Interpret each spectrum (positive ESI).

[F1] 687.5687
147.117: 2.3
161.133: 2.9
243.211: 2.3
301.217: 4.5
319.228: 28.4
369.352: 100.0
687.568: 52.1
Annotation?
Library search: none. Ranked ion formulas (unconfirmed): C47H75O3+ 0.61. Top candidate: [M+H]+ of C47H74O3. Under C47H75O3+: fragments: 369.352 C27H45+, 319.228 C20H31O3+, 301.217 C20H29O2+. RT = 567 s

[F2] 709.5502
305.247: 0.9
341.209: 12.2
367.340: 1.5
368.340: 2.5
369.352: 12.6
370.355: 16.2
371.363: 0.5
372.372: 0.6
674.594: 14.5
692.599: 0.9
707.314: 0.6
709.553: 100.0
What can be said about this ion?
Ion formula C47H74NaO3+; adduct and structure open. This ion alone may not settle the call. RT = 567 s

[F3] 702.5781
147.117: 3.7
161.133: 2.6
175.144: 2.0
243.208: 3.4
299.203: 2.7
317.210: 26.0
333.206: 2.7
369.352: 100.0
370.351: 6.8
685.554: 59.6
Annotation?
A weak lead: CE 20:6;O, C47H72O3, [M+NH4]+. RT = 552 s.
Peak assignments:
m/z 685.554 C47H73O3+ (loss of NH3)
m/z 369.352 C27H45+

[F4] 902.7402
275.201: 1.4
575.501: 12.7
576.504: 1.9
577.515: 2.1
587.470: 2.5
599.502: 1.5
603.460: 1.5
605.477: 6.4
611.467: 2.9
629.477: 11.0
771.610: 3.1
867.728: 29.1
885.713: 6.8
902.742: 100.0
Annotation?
Ion formula C55H100NO8+; adduct and structure open. A better scan would help confirm this. RT = 550 s

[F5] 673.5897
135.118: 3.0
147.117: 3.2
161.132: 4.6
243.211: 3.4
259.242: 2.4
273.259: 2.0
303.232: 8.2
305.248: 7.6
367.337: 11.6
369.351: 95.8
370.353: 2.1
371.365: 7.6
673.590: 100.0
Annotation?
Likely the lipid CE 20:4 (C47H76O2, [M+H]+). A better scan would help confirm this. RT = 567 s.
Peak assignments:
m/z 673.590 C47H77O2+ (precursor)
m/z 369.351 C27H45+
m/z 367.337 C27H43+
m/z 305.248 C20H33O2+
m/z 303.232 C20H31O2+
m/z 161.132 C12H17+

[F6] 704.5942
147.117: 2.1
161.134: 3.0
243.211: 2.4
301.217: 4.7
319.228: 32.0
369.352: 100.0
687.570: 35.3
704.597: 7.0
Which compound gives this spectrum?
Likely the lipid CE 20:5;O (C47H74O3, [M+NH4]+). RT = 567 s.
Peak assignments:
m/z 704.597 C47H78NO3+ (precursor)
m/z 687.570 C47H75O3+ (loss of NH3)
m/z 369.352 C27H45+
m/z 319.228 C20H31O3+
m/z 301.217 C20H29O2+

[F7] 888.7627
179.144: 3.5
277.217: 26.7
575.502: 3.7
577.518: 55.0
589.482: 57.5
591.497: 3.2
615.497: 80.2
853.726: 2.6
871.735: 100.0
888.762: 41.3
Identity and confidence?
Ion formula C55H102NO7+; adduct and structure open. Class: Glycerolipids. RT = 568 s.
Peak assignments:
m/z 888.762 C55H102NO7+ (precursor)
m/z 615.497 C39H67O5+
m/z 589.482 C37H65O5+
m/z 577.518 C37H69O4+
m/z 277.217 C18H29O2+

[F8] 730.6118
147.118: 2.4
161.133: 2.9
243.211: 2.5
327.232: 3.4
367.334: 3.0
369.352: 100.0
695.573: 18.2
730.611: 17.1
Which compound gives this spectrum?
Likely the lipid CE 22:6;O (C49H76O3, [M+NH4]+). RT = 552 s.
Peak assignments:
m/z 730.611 C49H80NO3+ (precursor)
m/z 369.352 C27H45+

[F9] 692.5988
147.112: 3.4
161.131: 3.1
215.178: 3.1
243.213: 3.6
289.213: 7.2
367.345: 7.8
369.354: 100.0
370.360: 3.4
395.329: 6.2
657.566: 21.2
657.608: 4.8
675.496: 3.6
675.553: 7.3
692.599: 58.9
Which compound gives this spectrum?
A weak lead: CE 19:4;O, C46H74O3, [M+NH4]+. RT = 547 s.
Peak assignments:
m/z 692.599 C46H78NO3+ (precursor)
m/z 369.354 C27H45+

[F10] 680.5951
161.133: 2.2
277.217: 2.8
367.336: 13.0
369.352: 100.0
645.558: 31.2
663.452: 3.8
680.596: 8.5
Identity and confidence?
Likely formula C45H74O3 ([M+NH4]+, ion C45H78NO3+). RT = 547 s.
Peak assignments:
m/z 680.596 C45H78NO3+ (precursor)
m/z 369.352 C27H45+
m/z 367.336 C27H43+

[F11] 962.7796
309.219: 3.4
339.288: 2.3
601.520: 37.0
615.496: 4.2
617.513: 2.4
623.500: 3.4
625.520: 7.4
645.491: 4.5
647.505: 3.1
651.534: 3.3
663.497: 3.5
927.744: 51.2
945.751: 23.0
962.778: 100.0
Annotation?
Best ion formula, uncertain: C59H105NNaO7+. This ion alone may not settle the call. RT = 553 s.
Peak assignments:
m/z 962.778 C59H105NNaO7+ (precursor)
m/z 945.751 C59H102NaO7+ (loss of NH3)
m/z 663.497 C41H68NaO5+
m/z 647.505 C41H68NaO4+
m/z 623.500 C39H68NaO4+
m/z 615.496 C37H68NaO5+
m/z 339.288 C19H40NaO3+
m/z 309.219 C20H30NaO+

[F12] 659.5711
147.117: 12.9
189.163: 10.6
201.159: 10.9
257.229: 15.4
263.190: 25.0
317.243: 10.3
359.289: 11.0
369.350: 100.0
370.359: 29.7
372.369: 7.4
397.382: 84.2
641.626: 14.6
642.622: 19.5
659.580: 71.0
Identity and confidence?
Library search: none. Ranked ion formulas (unconfirmed): C41H75N2O4+ 0.38. Low-mass fragments fit 147.117 C11H15+. RT = 549 s

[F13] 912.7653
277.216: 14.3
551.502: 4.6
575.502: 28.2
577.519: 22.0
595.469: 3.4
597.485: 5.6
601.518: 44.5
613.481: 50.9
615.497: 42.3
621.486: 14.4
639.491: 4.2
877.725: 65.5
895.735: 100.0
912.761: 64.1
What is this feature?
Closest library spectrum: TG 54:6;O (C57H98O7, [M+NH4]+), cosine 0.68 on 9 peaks; too weak to name it. No confident formula. RT = 556 s

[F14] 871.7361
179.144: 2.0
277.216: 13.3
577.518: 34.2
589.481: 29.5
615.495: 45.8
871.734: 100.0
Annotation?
Best ion formula, uncertain: C53H100NaO7+. RT = 568 s.
Peak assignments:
m/z 871.734 C53H100NaO7+ (precursor)
m/z 615.495 C37H68NaO5+
m/z 589.481 C35H66NaO5+
m/z 179.144 C12H19O+

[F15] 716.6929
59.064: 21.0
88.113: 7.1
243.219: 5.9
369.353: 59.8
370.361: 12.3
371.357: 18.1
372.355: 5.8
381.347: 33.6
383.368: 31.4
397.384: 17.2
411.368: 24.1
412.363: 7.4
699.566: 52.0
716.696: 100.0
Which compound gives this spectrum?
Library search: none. No confident formula. Low-mass fragments fit 88.113 C5H14N+. RT = 562 s

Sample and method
Organism or sample type: Rattus norvegicus
Method: reversed phase LC-QTOF
Feeding state: Fast
Genotype: low capacity runner
Time: 52 weeks of diet
Material: plasma
Treatment: ad libitum feeding
Study: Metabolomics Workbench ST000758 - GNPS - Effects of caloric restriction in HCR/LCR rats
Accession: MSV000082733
